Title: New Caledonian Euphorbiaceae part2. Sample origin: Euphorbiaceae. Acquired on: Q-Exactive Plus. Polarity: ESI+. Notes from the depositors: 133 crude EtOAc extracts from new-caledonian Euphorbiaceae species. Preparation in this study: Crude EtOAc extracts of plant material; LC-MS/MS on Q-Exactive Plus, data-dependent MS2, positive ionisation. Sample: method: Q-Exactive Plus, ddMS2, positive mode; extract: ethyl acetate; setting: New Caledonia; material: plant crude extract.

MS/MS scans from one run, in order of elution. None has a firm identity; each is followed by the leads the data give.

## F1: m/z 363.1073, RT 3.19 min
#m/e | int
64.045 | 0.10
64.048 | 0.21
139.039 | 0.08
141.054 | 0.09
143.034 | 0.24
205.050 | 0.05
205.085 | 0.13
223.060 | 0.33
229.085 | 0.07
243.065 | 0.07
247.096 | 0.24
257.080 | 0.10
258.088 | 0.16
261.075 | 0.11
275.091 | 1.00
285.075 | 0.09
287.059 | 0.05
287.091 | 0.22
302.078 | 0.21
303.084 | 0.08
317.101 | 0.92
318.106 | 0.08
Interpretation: By mass alone: 141.054 C7H9O3+, 139.039 C7H7O3+. Formula: undetermined. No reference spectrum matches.

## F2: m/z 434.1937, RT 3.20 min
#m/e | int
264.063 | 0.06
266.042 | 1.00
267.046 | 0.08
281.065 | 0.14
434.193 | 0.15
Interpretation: Formula: undetermined. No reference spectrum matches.

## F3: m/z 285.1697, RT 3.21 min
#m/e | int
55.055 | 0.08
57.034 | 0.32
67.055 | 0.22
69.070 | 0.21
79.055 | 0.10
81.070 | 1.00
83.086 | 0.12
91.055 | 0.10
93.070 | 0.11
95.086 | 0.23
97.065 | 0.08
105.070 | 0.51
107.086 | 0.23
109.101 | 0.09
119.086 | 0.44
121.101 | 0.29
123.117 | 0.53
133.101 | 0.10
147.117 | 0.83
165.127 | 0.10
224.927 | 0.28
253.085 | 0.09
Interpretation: By mass alone: 165.127 C11H17O+, 147.117 C11H15+, 123.117 C9H15+, 121.101 C9H13+, 119.086 C9H11+, 109.101 C8H13+, 107.086 C8H11+, 105.070 C8H9+, 97.065 C6H9O+, 95.086 C7H11+, 93.070 C7H9+, 91.055 C7H7+, 83.086 C6H11+, 81.070 C6H9+, 79.055 C6H7+, 69.070 C5H9+, 67.055 C5H7+, 57.034 C3H5O+. Formula: undetermined. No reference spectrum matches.

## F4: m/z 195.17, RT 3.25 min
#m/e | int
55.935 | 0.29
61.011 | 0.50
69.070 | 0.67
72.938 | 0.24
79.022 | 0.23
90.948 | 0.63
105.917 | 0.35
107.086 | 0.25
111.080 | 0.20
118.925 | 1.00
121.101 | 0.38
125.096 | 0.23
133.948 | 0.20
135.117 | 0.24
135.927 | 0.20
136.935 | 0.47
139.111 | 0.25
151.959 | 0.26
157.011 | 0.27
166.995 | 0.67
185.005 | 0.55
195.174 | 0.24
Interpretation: Formula: undetermined. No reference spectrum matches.

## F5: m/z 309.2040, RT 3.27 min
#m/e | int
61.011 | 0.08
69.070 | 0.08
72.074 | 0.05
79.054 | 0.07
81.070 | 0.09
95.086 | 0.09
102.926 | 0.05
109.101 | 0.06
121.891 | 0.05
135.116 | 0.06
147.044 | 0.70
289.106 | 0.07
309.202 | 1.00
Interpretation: By mass alone: 109.101 C8H13+, 95.086 C7H11+, 81.070 C6H9+, 79.054 C6H7+, 69.070 C5H9+. Formula: undetermined. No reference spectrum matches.

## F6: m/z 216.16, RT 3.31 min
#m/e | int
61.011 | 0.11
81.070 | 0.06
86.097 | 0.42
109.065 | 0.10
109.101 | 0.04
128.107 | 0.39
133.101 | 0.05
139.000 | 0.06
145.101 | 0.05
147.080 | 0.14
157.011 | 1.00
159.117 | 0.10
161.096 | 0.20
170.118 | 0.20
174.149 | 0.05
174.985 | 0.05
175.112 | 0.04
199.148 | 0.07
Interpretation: By mass alone: 170.118 C9H16NO2+, 128.107 C7H14NO+, 86.097 C5H12N+, 81.070 C6H9+. Formula: undetermined. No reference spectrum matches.

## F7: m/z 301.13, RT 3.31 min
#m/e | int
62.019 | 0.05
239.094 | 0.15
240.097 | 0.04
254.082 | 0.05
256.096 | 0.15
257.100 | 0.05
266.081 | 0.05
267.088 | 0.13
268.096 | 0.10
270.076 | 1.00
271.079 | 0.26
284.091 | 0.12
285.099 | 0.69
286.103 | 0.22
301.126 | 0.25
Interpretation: Formula: undetermined. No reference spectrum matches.

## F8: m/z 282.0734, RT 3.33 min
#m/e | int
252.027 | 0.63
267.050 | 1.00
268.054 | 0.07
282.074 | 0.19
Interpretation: Formula: undetermined. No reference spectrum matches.
